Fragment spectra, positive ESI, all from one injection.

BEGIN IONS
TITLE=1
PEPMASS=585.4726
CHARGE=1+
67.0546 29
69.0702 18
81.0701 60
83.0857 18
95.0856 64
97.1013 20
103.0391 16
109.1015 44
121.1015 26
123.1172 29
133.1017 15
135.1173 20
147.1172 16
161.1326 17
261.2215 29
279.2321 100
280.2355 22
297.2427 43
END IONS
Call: Best ion formula, uncertain: C34H65O7+. Eluted at 5.4 min.
Annotated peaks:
  67.0546 C5H7+
  69.0702 C5H9+
  81.0701 C6H9+
  83.0857 C6H11+
  95.0856 C7H11+
  97.1013 C7H13+
  103.0391 C4H7O3+
  109.1015 C8H13+
  121.1015 C9H13+
  123.1172 C9H15+
  133.1017 C10H13+
  135.1173 C10H15+
  147.1172 C11H15+
  161.1326 C12H17+
  261.2215 C18H29O+
  279.2321 C18H31O2+
  297.2427 C18H33O3+

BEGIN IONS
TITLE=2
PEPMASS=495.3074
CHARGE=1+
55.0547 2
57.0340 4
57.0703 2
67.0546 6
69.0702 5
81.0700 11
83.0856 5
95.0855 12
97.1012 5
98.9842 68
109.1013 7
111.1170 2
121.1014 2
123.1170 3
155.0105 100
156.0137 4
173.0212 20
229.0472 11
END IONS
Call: C24H48O8P+; most likely C24H47O8P as [M+H]+. No structure assigned. Eluted at 5.5 min.
Annotated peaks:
  67.0546 C5H7+
  69.0702 C5H9+
  81.0700 C6H9+
  83.0856 C6H11+
  95.0855 C7H11+
  97.1012 C7H13+
  98.9842 H4O4P+
  109.1013 C8H13+
  155.0105 C3H8O5P+
  173.0212 C3H10O6P+
  229.0472 C6H14O7P+

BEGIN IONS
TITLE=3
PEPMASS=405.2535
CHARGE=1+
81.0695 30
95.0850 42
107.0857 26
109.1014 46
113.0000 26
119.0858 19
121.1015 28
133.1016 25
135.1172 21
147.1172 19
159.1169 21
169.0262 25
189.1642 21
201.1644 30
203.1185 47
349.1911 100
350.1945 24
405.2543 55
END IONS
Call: Formula candidates: C26H33N2O2+ (score 0.24, explains 76%). Mass differences fit C4H8 to 349.1911. Fragments with one fitting formula: 159.1169 C12H15+, 147.1172 C11H15+, 135.1172 C10H15+, 133.1016 C10H13+, 121.1015 C9H13+, 119.0858 C9H11+, 109.1014 C8H13+, 107.0857 C8H11+, 81.0695 C6H9+. Eluted at 5.5 min.

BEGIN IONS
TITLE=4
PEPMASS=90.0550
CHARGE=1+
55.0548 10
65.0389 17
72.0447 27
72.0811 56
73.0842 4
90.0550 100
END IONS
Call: C3H8NO2+; most likely C3H7NO2 as [M+H]+. No structure assigned. Eluted at 5.5 min.

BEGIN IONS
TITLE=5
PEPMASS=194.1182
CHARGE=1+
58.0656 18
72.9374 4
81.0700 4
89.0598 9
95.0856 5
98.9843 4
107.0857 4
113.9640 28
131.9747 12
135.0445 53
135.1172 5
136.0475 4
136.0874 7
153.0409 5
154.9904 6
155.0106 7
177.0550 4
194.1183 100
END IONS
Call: C11H16NO2+; most likely C11H15NO2 as [M+H]+. No structure assigned. This scan alone may not settle the call. Eluted at 5.5 min.
Annotated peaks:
  58.0656 C3H8N+
  81.0700 C6H9+
  95.0856 C7H11+
  107.0857 C8H11+
  135.0445 C8H7O2+
  135.1172 C10H15+
  194.1183 C11H16NO2+ precursor

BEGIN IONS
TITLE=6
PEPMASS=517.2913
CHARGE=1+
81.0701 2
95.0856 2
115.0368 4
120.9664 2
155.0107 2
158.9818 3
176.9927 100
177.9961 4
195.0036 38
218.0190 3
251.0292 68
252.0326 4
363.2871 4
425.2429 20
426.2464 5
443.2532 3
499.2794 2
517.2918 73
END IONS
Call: Tentatively the lipid LPG O-18:2 (C24H47O8P, [M+Na]+). Eluted at 5.5 min.
Annotated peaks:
  115.0368 C3H8NaO3+
  176.9927 C3H7NaO5P+
  195.0036 C3H9NaO6P+
  251.0292 C6H13NaO7P+
  425.2429 C21H39NaO5P+
  517.2918 C24H47NaO8P+ precursor

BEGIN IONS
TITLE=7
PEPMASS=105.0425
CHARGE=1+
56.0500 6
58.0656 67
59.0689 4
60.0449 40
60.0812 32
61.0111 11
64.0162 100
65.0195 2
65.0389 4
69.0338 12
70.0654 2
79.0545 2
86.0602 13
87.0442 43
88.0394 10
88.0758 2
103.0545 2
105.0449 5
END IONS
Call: The ion is C4H6N2Na+. Another ion of the same compound would help confirm this. Eluted at 5.5 min.

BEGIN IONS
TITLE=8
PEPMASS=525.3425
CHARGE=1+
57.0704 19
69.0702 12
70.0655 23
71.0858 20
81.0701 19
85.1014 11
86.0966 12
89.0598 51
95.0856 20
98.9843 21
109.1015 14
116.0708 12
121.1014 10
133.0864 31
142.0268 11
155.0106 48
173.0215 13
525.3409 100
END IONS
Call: Fragments with one fitting formula: 133.0864 C6H13O3+, 121.1014 C9H13+, 116.0708 C5H10NO2+, 109.1015 C8H13+, 95.0856 C7H11+, 89.0598 C4H9O2+, 86.0966 C5H12N+, 85.1014 C6H13+, 81.0701 C6H9+, 71.0858 C5H11+, 70.0655 C4H8N+, 69.0702 C5H9+, 57.0704 C4H9+. Often a marker: 133.0864 (polyethylene glycol unit), 89.0598 (polyethylene glycol unit), 70.0655 (proline immonium); isomers are possible. Eluted at 5.5 min.

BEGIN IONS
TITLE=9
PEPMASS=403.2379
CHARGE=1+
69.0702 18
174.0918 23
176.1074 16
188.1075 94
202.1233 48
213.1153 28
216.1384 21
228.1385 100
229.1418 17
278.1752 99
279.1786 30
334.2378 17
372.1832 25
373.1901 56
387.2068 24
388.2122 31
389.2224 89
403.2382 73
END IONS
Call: Formula candidates: C18H35N4O4S+ (score 0.22, explains 85%). Fragments with one fitting formula: 69.0702 C5H9+. Eluted at 5.5 min.

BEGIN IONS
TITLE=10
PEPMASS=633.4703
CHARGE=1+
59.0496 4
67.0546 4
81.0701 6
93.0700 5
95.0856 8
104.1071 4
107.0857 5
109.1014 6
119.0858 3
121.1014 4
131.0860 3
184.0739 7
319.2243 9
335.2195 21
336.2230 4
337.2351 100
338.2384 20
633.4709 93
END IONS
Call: Best ion formula, uncertain: C36H66NaO7+. Eluted at 5.6 min.
Annotated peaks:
  59.0496 C3H7O+
  67.0546 C5H7+
  81.0701 C6H9+
  93.0700 C7H9+
  95.0856 C7H11+
  107.0857 C8H11+
  109.1014 C8H13+
  121.1014 C9H13+
  319.2243 C18H32NaO3+
  335.2195 C18H32NaO4+
  337.2351 C18H34NaO4+
  633.4709 C36H66NaO7+ precursor

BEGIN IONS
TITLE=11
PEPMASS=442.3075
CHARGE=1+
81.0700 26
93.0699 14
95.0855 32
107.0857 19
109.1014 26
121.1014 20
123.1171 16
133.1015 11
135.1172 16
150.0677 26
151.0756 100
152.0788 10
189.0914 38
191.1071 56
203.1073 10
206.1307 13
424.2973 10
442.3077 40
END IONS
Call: Formula candidates: C26H40N3O3+ (score 0.63, explains 97%). If right, neutral C26H39N3O3, [M+H]+. If C26H40N3O3+: main product ions: 424.2973 C26H38N3O2+, 203.1073 C13H15O2+, 191.1071 C12H15O2+, 189.0914 C12H13O2+, 151.0756 C9H11O2+, 135.1172 C10H15+, 133.1015 C10H13+, 123.1171 C9H15+, 121.1014 C9H13+, 109.1014 C8H13+, 107.0857 C8H11+, 95.0855 C7H11+, 93.0699 C7H9+, 81.0700 C6H9+. Mass differences fit H2O to 424.2973. Eluted at 5.6 min.

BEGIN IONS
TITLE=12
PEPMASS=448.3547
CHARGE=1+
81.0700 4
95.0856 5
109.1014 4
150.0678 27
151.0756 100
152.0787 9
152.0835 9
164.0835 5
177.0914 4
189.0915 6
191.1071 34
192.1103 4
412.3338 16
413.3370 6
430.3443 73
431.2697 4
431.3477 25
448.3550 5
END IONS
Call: Formula candidates: C24H51NO4P+ (score 0.29, explains 76%); C26H46N3O3+ (score 0.15, explains 76%). Mass differences fit H2O to 430.3443, 2 H2O to 412.3338. Fragments with one fitting formula: 151.0756 C9H11O2+. Eluted at 5.6 min.

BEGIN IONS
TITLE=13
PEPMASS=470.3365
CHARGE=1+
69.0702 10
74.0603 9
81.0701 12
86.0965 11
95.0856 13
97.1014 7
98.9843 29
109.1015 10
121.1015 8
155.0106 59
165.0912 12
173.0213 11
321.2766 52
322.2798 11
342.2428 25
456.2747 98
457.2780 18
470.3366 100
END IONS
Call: Fragments with one fitting formula: 121.1015 C9H13+, 109.1015 C8H13+, 97.1014 C7H13+, 95.0856 C7H11+, 86.0965 C5H12N+, 81.0701 C6H9+, 74.0603 C3H8NO+, 69.0702 C5H9+. Eluted at 5.6 min.

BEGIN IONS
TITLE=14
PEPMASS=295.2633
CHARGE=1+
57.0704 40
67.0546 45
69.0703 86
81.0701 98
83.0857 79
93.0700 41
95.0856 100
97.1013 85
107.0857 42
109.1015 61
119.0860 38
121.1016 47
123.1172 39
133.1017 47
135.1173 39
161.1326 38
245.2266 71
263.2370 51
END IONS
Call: Tentatively the lipid FA 18:1;O methyl ester (C19H36O3, [M+H-H2O]+). Eluted at 5.6 min.
Annotated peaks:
  57.0704 C4H9+
  67.0546 C5H7+
  69.0703 C5H9+
  81.0701 C6H9+
  83.0857 C6H11+
  93.0700 C7H9+
  95.0856 C7H11+
  97.1013 C7H13+
  107.0857 C8H11+
  109.1015 C8H13+
  119.0860 C9H11+
  121.1016 C9H13+
  123.1172 C9H15+
  133.1017 C10H13+
  135.1173 C10H15+
  161.1326 C12H17+
  245.2266 C18H29+
  263.2370 C18H31O+

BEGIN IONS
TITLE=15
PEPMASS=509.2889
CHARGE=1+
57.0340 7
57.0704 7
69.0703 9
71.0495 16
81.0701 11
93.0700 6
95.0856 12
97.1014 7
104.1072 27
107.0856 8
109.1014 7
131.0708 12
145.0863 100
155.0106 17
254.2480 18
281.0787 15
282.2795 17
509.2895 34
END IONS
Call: Best ion formula, uncertain: C29H42NaO6+. Another ion of the same compound would help confirm this. Eluted at 5.6 min.
Annotated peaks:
  57.0340 C3H5O+
  57.0704 C4H9+
  69.0703 C5H9+
  71.0495 C4H7O+
  81.0701 C6H9+
  93.0700 C7H9+
  95.0856 C7H11+
  97.1014 C7H13+
  107.0856 C8H11+
  109.1014 C8H13+
  131.0708 C6H11O3+
  145.0863 C7H13O3+
  281.0787 C15H14NaO4+
  509.2895 C29H42NaO6+ precursor

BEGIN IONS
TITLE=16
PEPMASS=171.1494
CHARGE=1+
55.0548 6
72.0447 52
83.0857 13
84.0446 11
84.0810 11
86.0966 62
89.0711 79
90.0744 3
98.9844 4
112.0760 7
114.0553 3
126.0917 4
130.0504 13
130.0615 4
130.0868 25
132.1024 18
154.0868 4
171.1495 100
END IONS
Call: C9H19N2O+; most likely C9H18N2O as [M+H]+. No structure assigned. Eluted at 5.6 min.
Annotated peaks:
  55.0548 C4H7+
  72.0447 C3H6NO+
  83.0857 C6H11+
  84.0446 C4H6NO+
  84.0810 C5H10N+
  86.0966 C5H12N+
  89.0711 C3H9N2O+
  112.0760 C6H10NO+
  126.0917 C7H12NO+
  171.1495 C9H19N2O+ precursor
Possible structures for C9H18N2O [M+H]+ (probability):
  45% 3-Cyclohexyl-1,1-dimethylurea, CN(C)C(=O)NC1CCCCC1
  55% other

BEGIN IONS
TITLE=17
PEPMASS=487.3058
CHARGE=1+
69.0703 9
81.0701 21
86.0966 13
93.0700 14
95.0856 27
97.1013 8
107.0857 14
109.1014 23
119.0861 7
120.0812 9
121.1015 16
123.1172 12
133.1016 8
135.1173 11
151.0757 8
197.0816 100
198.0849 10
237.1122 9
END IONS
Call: Fragments with one fitting formula: 151.0757 C9H11O2+, 135.1173 C10H15+, 133.1016 C10H13+, 123.1172 C9H15+, 121.1015 C9H13+, 120.0812 C8H10N+, 119.0861 C9H11+, 109.1014 C8H13+, 107.0857 C8H11+, 97.1013 C7H13+, 95.0856 C7H11+, 93.0700 C7H9+, 86.0966 C5H12N+, 81.0701 C6H9+, 69.0703 C5H9+. Eluted at 5.6 min.

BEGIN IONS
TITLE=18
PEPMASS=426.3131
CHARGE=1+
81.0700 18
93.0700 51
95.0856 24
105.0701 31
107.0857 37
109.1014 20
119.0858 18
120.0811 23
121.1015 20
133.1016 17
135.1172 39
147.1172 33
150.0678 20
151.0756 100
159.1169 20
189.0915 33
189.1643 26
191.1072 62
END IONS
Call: Formula candidates: C24H45NO3P+ (score 0.42, explains 100%). Fragments with one fitting formula: 159.1169 C12H15+, 151.0756 C9H11O2+, 147.1172 C11H15+, 135.1172 C10H15+, 133.1016 C10H13+, 121.1015 C9H13+, 120.0811 C8H10N+, 119.0858 C9H11+, 109.1014 C8H13+, 107.0857 C8H11+, 105.0701 C8H9+, 95.0856 C7H11+, 93.0700 C7H9+, 81.0700 C6H9+. Often a marker: 120.0811 (phenylalanine immonium); isomers are possible. Eluted at 5.6 min.

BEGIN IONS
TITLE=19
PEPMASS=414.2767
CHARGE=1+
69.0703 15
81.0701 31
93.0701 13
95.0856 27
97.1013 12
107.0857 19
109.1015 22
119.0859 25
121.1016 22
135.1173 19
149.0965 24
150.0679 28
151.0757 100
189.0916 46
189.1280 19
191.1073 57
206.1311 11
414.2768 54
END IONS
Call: Formula candidates: C22H41NO4P+ (score 0.36, explains 100%). Fragments with one fitting formula: 151.0757 C9H11O2+, 149.0965 C10H13O+, 135.1173 C10H15+, 121.1016 C9H13+, 119.0859 C9H11+, 109.1015 C8H13+, 107.0857 C8H11+, 97.1013 C7H13+, 95.0856 C7H11+, 93.0701 C7H9+, 81.0701 C6H9+, 69.0703 C5H9+. Eluted at 5.6 min.

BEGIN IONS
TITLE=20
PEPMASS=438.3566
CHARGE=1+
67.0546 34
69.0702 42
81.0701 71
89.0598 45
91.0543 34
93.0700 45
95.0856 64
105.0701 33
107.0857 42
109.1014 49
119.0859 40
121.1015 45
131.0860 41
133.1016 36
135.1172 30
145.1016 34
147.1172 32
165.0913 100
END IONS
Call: Fragments with one fitting formula: 147.1172 C11H15+, 145.1016 C11H13+, 135.1172 C10H15+, 133.1016 C10H13+, 131.0860 C10H11+, 121.1015 C9H13+, 119.0859 C9H11+, 109.1014 C8H13+, 107.0857 C8H11+, 105.0701 C8H9+, 95.0856 C7H11+, 93.0700 C7H9+, 91.0543 C7H7+, 89.0598 C4H9O2+, 81.0701 C6H9+, 69.0702 C5H9+, 67.0546 C5H7+. Often a marker: 91.0543 (benzyl or tropylium), 89.0598 (polyethylene glycol unit); isomers are possible. Eluted at 5.6 min.

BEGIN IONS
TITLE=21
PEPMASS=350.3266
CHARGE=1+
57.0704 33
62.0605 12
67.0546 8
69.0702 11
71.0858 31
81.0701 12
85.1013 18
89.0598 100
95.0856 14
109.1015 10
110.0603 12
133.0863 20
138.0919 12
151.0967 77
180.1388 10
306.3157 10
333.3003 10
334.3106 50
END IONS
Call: Tentatively 2-[2-(2-tridecoxyethoxy)ethoxy]ethanol, CCCCCCCCCCCCCOCCOCCOCCO or a related isomer (C19H40O4, [M+NH4]+). Eluted at 5.6 min.
Annotated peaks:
  57.0704 C4H9+
  67.0546 C5H7+
  69.0702 C5H9+
  71.0858 C5H11+
  81.0701 C6H9+
  85.1013 C6H13+
  95.0856 C7H11+
  109.1015 C8H13+
  151.0967 C6H15O4+
  333.3003 C19H41O4+
Possible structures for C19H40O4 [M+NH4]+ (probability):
  54% 2-[2-(2-tridecoxyethoxy)ethoxy]ethanol, CCCCCCCCCCCCCOCCOCCOCCO
  7% 2-[2-[2-(11-methyldodecoxy)ethoxy]ethoxy]ethanol, CC(C)CCCCCCCCCCOCCOCCOCCO
  39% other

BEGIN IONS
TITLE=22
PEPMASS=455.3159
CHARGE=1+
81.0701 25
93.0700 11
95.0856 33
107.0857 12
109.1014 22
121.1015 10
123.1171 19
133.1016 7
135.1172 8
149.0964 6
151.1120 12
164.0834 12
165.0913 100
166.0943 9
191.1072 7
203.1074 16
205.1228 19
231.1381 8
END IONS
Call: Tentatively 13'-carboxy-alpha-tocotrienol, CC(=CCCC(C)=CCCC1(C)CCc2c(C)c(O)c(C)c(C)c2O1)CCC=C(C)C(=O)O or a related isomer (C29H42O4, [M+H]+). Eluted at 5.6 min.
Annotated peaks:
  81.0701 C6H9+
  93.0700 C7H9+
  95.0856 C7H11+
  107.0857 C8H11+
  109.1014 C8H13+
  121.1015 C9H13+
  123.1171 C9H15+
  133.1016 C10H13+
  135.1172 C10H15+
  149.0964 C10H13O+
  151.1120 C10H15O+
  164.0834 C10H12O2+•
  165.0913 C10H13O2+
  191.1072 C12H15O2+
  203.1074 C13H15O2+
  205.1228 C13H17O2+
  231.1381 C15H19O2+
Possible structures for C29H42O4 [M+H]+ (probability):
  36% 13'-carboxy-alpha-tocotrienol, CC(=CCCC(C)=CCCC1(C)CCc2c(C)c(O)c(C)c(C)c2O1)CCC=C(C)C(=O)O
  7% CC(=CCCC1(C)CCc2cc(O)c(C)c(C)c2O1)CCC=C(C)CC(C)C=C(C)C(=O)O
  57% other

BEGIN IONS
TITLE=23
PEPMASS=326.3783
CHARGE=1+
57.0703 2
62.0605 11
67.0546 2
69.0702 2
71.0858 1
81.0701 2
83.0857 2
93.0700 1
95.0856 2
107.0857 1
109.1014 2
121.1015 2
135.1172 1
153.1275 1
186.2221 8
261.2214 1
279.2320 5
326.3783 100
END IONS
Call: Best ion formula, uncertain: C22H48N+. This scan alone may not settle the call. Eluted at 5.6 min.

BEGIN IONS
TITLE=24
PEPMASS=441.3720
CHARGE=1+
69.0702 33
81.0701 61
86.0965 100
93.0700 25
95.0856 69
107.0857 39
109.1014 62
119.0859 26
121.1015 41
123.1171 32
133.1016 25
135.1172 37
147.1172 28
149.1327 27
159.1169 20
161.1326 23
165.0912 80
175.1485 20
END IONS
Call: Fragments with one fitting formula: 161.1326 C12H17+, 159.1169 C12H15+, 149.1327 C11H17+, 147.1172 C11H15+, 135.1172 C10H15+, 133.1016 C10H13+, 123.1171 C9H15+, 121.1015 C9H13+, 119.0859 C9H11+, 109.1014 C8H13+, 107.0857 C8H11+, 95.0856 C7H11+, 93.0700 C7H9+, 86.0965 C5H12N+, 81.0701 C6H9+, 69.0702 C5H9+. Often a marker: 86.0965 (leucine or isoleucine immonium); isomers are possible. Eluted at 5.6 min.

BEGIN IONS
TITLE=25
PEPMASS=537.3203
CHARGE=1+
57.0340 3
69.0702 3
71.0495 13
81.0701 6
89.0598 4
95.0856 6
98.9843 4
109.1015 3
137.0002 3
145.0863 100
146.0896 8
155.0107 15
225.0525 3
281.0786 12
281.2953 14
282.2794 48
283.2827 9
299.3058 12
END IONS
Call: Best ion formula, uncertain: C26H50O9P+. Eluted at 5.7 min.
Annotated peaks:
  71.0495 C4H7O+
  81.0701 C6H9+
  95.0856 C7H11+
  145.0863 C7H13O3+
  155.0107 C3H8O5P+
  281.0786 C10H18O7P+

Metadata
Source: Mus musculus
Instrument: Q-Exactive
Run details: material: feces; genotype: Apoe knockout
Project: ApoEKO IHC mousegut
